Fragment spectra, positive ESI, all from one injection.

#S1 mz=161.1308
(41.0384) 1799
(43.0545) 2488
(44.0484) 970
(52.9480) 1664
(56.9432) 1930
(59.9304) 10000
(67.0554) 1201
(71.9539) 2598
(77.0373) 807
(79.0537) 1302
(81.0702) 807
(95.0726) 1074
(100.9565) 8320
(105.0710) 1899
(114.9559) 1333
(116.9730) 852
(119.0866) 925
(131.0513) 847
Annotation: Fragments with one fitting formula: 81.0702 C6H9+, 79.0537 C6H7+, 43.0545 C3H7+, 41.0384 C3H5+. No confident formula. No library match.

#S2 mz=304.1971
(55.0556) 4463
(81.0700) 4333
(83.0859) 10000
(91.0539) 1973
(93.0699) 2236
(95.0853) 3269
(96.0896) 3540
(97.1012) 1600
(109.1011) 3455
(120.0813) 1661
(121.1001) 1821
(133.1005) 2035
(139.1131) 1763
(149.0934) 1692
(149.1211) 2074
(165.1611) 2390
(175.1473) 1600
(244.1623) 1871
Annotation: Fragments with one fitting formula: 133.1005 C10H13+, 109.1011 C8H13+, 97.1012 C7H13+, 95.0853 C7H11+, 93.0699 C7H9+, 91.0539 C7H7+, 83.0859 C6H11+, 81.0700 C6H9+. Often a marker: 91.0539 (benzyl or tropylium); isomers are possible. No confident formula. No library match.

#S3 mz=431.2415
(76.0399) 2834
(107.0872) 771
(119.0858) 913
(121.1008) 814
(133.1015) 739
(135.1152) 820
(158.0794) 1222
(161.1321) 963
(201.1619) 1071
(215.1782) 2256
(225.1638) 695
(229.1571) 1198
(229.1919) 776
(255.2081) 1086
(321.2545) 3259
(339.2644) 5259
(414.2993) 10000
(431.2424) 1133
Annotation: Precursor loses C6H8O6 to 255.2081. Fragments with one fitting formula: 161.1321 C12H17+, 133.1015 C10H13+, 121.1008 C9H13+, 119.0858 C9H11+, 76.0399 C2H6NO2+. No confident formula. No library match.

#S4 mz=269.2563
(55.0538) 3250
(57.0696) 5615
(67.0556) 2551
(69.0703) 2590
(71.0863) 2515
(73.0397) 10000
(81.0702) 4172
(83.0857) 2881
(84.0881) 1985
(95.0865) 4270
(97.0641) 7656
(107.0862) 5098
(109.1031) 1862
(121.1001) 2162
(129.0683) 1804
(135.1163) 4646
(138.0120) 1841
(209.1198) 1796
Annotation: Fragments with one fitting formula: 69.0703 C5H9+, 57.0696 C4H9+, 55.0538 C4H7+. No confident formula. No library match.

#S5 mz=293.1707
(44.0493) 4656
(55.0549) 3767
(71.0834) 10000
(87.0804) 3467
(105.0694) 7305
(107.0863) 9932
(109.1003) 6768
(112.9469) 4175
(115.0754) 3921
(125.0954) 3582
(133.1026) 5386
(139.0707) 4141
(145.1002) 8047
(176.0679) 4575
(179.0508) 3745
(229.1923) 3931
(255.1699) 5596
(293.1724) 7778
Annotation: Fragments with one fitting formula: 107.0863 C8H11+, 55.0549 C4H7+, 44.0493 C2H6N+. No confident formula. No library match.

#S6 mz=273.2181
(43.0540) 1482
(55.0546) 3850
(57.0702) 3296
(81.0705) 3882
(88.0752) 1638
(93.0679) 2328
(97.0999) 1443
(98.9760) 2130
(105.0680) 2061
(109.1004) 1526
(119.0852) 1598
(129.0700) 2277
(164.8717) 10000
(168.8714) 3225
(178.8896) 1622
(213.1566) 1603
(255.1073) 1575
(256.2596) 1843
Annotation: Fragments with one fitting formula: 97.0999 C7H13+, 88.0752 C4H10NO+, 81.0705 C6H9+, 57.0702 C4H9+, 55.0546 C4H7+, 43.0540 C3H7+. No confident formula. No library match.

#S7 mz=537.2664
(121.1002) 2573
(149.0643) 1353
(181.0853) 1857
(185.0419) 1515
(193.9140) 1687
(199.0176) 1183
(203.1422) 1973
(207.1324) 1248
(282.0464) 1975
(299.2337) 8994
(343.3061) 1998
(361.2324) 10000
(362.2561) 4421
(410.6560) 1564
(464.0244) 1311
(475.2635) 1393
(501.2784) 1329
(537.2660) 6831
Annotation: Best ion formula, uncertain: C26H42NaO10+.
Peak assignments: 537.2660 C26H42NaO10+ precursor; 475.2635 C25H40NaO7+; 361.2324 C20H34NaO4+; 299.2337 C19H32NaO+; 203.1422 C14H19O+; 185.0419 C6H10NaO5+; 181.0853 C10H13O3+; 121.1002 C9H13+

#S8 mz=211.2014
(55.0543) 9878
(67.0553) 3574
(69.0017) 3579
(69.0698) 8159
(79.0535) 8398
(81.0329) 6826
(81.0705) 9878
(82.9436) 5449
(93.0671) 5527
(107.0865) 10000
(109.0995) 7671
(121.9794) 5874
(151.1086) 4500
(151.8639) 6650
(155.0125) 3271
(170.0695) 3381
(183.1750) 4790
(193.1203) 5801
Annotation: No confident formula. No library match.

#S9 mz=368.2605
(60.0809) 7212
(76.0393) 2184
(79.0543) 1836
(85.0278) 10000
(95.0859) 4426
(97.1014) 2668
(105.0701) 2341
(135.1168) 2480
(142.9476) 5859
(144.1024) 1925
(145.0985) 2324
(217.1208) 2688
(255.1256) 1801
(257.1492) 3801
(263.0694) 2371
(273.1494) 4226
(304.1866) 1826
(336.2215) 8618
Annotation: Fragments with one fitting formula: 144.1024 C7H14NO2+, 135.1168 C10H15+, 105.0701 C8H9+, 97.1014 C7H13+, 95.0859 C7H11+, 85.0278 C4H5O2+, 79.0543 C6H7+, 76.0393 C2H6NO2+, 60.0809 C3H10N+. Often a marker: 85.0278 (the acylcarnitine marker); isomers are possible. No confident formula. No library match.

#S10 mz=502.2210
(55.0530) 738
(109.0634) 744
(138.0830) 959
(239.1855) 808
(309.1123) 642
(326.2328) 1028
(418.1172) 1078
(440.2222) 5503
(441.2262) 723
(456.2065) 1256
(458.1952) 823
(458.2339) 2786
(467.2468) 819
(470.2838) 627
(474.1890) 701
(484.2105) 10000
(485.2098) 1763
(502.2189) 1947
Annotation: Precursor loses H2O to 484.2105. Fragments with one fitting formula: 55.0530 C4H7+. No confident formula. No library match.

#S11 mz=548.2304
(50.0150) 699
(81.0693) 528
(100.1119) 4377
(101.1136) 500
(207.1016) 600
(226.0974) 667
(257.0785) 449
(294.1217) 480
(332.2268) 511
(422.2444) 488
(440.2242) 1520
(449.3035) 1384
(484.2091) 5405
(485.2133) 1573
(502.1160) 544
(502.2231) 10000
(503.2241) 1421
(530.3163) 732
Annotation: Precursor loses CH2O2 to 502.2231. Fragments with one fitting formula: 100.1119 C6H14N+, 81.0693 C6H9+. No confident formula. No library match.

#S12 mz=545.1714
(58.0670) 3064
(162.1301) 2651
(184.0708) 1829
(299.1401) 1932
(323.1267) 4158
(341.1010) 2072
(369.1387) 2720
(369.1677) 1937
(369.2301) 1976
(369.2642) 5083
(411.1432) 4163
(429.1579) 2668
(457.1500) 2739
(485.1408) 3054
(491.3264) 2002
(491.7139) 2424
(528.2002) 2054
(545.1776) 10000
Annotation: Precursor loses C6H8O6 to 369.1387. No confident formula. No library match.

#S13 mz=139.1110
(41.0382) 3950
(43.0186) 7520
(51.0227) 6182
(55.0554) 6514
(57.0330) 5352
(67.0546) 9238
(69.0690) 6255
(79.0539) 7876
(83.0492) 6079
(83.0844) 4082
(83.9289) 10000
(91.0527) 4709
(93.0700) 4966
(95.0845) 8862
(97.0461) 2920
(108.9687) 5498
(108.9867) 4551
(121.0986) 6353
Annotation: C9H15O+; most likely C9H14O as [M+H]+. No structure assigned.
Peak assignments: 95.0845 C7H11+; 93.0700 C7H9+; 83.0844 C6H11+; 83.0492 C5H7O+; 79.0539 C6H7+; 69.0690 C5H9+; 67.0546 C5H7+; 57.0330 C3H5O+; 51.0227 C4H3+; 43.0186 C2H3O+; 41.0382 C3H5+
Possible structures for C9H14O [M+H]+ (probability): Trans,cis-2,6-Nonadienal, CCC=CCCC=CC=O 0.13; not listed 0.87

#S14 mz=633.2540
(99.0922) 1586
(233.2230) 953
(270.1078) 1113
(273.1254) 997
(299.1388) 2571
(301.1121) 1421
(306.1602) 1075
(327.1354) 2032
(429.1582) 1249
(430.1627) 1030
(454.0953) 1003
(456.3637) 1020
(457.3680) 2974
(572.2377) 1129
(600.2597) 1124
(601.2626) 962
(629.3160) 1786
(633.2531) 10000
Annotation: Fragments with one fitting formula: 99.0922 C5H11N2+. No confident formula. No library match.

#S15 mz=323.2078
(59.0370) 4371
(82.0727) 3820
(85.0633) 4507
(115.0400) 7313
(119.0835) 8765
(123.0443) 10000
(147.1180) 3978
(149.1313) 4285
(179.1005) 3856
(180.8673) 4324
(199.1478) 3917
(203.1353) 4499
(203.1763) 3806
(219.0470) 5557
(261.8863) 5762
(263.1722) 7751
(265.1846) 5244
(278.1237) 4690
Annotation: No confident formula. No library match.

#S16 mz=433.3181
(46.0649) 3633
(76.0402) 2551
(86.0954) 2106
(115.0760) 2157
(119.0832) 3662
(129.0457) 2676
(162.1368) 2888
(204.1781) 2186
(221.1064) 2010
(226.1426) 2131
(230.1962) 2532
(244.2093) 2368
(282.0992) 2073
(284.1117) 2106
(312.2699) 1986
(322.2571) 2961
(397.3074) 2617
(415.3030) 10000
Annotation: Fragments with one fitting formula: 115.0760 C6H11O2+, 86.0954 C5H12N+, 76.0402 C2H6NO2+, 46.0649 C2H8N+. Often a marker: 86.0954 (leucine or isoleucine immonium); isomers are possible. No confident formula. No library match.

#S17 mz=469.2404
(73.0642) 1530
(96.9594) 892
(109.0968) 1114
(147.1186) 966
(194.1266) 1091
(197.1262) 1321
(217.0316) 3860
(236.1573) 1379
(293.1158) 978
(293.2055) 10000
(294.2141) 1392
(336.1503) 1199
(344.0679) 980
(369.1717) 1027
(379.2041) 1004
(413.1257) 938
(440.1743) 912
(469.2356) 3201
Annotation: Precursor loses C6H8O6 to 293.2055. No confident formula. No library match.

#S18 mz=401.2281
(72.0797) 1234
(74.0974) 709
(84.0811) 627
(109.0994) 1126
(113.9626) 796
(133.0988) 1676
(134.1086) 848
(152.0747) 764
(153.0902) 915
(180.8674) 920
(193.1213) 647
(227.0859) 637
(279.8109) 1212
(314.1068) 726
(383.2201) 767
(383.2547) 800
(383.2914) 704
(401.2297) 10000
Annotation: Fragments with one fitting formula: 84.0811 C5H10N+, 74.0974 C4H12N+, 72.0797 C4H10N+. Often a marker: 84.0811 (lysine or pipecolate immonium); isomers are possible. No confident formula. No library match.

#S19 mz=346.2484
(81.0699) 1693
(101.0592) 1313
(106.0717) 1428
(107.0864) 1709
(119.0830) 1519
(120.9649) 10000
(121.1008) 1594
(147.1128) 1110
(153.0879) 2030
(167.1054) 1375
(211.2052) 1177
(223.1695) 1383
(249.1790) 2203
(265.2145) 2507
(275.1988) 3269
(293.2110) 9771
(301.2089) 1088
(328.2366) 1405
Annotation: Precursor loses H2O to 328.2366. Fragments with one fitting formula: 121.1008 C9H13+, 107.0864 C8H11+, 81.0699 C6H9+. No confident formula. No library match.

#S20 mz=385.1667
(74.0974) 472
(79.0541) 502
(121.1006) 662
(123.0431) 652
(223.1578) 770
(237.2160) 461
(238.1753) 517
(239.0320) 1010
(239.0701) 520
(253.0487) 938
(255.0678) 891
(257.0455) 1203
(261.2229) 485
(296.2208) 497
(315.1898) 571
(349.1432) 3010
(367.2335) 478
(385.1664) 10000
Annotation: Precursor loses 2 H2O to 349.1432. Fragments with one fitting formula: 121.1006 C9H13+, 79.0541 C6H7+, 74.0974 C4H12N+. No confident formula. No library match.

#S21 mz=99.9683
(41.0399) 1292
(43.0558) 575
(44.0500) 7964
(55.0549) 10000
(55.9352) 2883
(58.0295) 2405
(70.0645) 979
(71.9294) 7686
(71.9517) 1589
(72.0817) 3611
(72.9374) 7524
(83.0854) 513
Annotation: No confident formula. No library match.

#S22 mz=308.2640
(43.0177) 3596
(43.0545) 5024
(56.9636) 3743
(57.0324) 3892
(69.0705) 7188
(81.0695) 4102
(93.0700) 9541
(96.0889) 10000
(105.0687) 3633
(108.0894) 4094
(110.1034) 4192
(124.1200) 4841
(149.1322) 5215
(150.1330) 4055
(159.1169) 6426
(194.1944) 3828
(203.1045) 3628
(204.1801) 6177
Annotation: Fragments with one fitting formula: 93.0700 C7H9+, 81.0695 C6H9+, 69.0705 C5H9+, 57.0324 C3H5O+, 43.0545 C3H7+, 43.0177 C2H3O+. No confident formula. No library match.

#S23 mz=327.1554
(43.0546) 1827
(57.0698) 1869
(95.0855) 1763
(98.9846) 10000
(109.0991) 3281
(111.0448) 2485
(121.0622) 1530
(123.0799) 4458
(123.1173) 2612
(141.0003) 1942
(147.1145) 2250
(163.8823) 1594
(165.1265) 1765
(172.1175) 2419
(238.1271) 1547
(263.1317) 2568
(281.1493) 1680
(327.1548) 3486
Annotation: Best ion formula, uncertain: C18H24NaO4+. This spectrum alone may not be enough to confirm it.
Peak assignments: 327.1548 C18H24NaO4+ precursor; 281.1493 C17H22NaO2+; 165.1265 C11H17O+; 123.1173 C9H15+; 123.0799 C8H11O+; 121.0622 C6H10NaO+; 111.0448 C6H7O2+; 95.0855 C7H11+; 57.0698 C4H9+; 43.0546 C3H7+
Possible structures for C18H24O4 [M+Na]+ (probability): Estetrol, CC12CCC3c4ccc(O)cc4CCC3C1C(O)C(O)C2O 0.09; CC12CCC3c4ccc(O)cc4CC(O)C3C1CC(O)C2O 0.03; not listed 0.88

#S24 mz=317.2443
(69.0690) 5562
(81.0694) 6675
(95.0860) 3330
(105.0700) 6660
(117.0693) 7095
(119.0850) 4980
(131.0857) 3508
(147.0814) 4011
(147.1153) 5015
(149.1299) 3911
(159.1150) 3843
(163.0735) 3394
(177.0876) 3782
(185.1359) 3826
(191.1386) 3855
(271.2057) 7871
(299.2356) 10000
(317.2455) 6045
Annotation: Fragments with one fitting formula: 117.0693 C9H9+, 105.0700 C8H9+, 95.0860 C7H11+, 81.0694 C6H9+, 69.0690 C5H9+. No confident formula. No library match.

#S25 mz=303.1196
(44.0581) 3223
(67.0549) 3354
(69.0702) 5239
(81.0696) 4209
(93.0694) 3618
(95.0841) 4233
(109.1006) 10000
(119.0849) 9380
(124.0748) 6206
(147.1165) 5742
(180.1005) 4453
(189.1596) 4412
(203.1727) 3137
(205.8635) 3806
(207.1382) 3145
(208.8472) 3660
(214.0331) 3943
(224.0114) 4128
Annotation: Best ion formula, uncertain: C15H20NaO5+.
Peak assignments: 207.1382 C13H19O2+; 147.1165 C11H15+; 119.0849 C9H11+; 109.1006 C8H13+; 93.0694 C7H9+; 81.0696 C6H9+; 69.0702 C5H9+; 67.0549 C5H7+

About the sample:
Sample origin: Homo sapiens
MS platform: 6545 Q-TOF LC/MS
Dataset: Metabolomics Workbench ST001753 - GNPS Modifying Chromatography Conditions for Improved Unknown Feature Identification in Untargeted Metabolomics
